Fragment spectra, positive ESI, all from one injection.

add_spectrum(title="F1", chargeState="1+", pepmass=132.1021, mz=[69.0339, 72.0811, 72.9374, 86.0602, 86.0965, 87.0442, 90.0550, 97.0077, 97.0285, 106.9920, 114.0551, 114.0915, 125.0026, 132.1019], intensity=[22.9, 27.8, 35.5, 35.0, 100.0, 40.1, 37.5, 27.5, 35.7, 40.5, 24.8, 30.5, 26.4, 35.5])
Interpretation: Ion C6H14NO2+, likely [M+H]+ of C6H13NO2; structure open. Retention time: 45 s.
Assigned peaks: 132.1019: precursor; 114.0915: C6H12NO+ (loss of H2O); 90.0550: C3H8NO2+ (loss of C3H6); 87.0442: C4H7O2+ (loss of C2H7N); 86.0965: C5H12N+ (loss of CH2O2); 86.0602: C4H8NO+ (loss of C2H6O); 72.0811: C4H10N+ (loss of C2H4O2); 69.0339: C4H5O+ (loss of C2H9NO)

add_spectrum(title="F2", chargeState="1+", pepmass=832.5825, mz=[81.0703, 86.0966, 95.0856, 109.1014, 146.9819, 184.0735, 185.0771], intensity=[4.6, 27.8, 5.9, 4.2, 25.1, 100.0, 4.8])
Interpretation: Ion formula probably C46H84NNaO8P+. Likely class: Glycerophospholipids. Retention time: 412 s.
Assigned peaks: 146.9819: C2H5NaO4P+; 109.1014: C8H13+; 95.0856: C7H11+; 86.0966: C5H12N+; 81.0703: C6H9+

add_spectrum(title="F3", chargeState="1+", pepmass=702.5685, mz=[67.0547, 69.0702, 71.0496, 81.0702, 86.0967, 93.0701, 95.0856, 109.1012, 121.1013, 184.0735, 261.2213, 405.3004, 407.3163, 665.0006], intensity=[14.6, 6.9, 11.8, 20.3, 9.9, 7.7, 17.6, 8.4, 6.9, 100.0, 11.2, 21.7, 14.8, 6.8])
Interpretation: Small ions: 121.1013 C9H13+, 109.1012 C8H13+, 95.0856 C7H11+, 93.0701 C7H9+, 86.0967 C5H12N+, 81.0702 C6H9+, 71.0496 C4H7O+, 69.0702 C5H9+, 67.0547 C5H7+. Retention time: 448 s.

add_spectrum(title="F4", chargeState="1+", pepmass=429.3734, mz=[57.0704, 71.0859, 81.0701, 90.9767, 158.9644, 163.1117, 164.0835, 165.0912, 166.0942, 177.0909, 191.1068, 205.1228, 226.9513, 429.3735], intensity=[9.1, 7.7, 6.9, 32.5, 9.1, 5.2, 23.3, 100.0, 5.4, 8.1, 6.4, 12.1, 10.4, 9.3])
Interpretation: Ion C29H49O2+, likely [M+H]+ of C29H48O2; structure open. Likely class: Prenol lipids. Retention time: 357 s.
Chance of each structure: Cc1c(C)c2c(c(C)c1O)CCC(C)(C=CCC(C)CCCC(C)CCCC(C)C)O2 as [M+H]+: 0.13; Cc1c(C)c2c(c(C)c1O)CCC(C)(CCCC(C)CCCC(C)CCCC(C)(C)O)O2 as [M+H-H2O]+: 0.07; 13-hydroxy-alpha-tocopherol, Cc1c(C)c2c(c(C)c1O)CCC(C)(CCCC(C)CCCC(C)CCCC(C)CO)O2 as [M+H-H2O]+: 0.04; other: 0.76
Assigned peaks: 429.3735: precursor; 205.1228: C13H17O2+; 191.1068: C12H15O2+; 177.0909: C11H13O2+; 165.0912: C10H13O2+; 164.0835: C10H12O2+•; 163.1117: C11H15O+; 81.0701: C6H9+; 71.0859: C5H11+; 57.0704: C4H9+

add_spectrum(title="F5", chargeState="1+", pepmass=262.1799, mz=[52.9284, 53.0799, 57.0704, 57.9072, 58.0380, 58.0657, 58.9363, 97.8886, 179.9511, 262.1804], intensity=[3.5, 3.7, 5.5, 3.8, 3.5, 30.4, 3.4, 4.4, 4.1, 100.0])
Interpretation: The ion is C16H24NO2+. A better scan would help confirm this. Retention time: 484 s.
Assigned peaks: 262.1804: precursor; 58.0657: C3H8N+; 57.0704: C4H9+

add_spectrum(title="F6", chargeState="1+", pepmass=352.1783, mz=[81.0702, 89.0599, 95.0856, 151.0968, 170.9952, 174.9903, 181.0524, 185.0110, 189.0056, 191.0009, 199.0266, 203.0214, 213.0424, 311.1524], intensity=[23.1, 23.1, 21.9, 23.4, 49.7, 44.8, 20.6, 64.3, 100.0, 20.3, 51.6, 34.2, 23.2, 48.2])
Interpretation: Small ions: 151.0968 C6H15O4+, 95.0856 C7H11+, 89.0599 C4H9O2+, 81.0702 C6H9+. Retention time: 379 s.

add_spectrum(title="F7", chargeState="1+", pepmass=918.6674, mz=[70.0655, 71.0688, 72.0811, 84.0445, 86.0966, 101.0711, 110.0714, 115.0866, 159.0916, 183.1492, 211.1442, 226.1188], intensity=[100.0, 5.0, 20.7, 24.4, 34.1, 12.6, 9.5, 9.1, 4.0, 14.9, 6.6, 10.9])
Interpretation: Small ions: 115.0866 C5H11N2O+, 110.0714 C5H8N3+, 101.0711 C4H9N2O+, 86.0966 C5H12N+, 84.0445 C4H6NO+, 72.0811 C4H10N+, 70.0655 C4H8N+. Retention time: 263 s.

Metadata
Organism: Homo sapiens
Mass spectrometer: Q Exactive
Run details: material: human milk
Keywords: Human milk, Breastmilk
Accession: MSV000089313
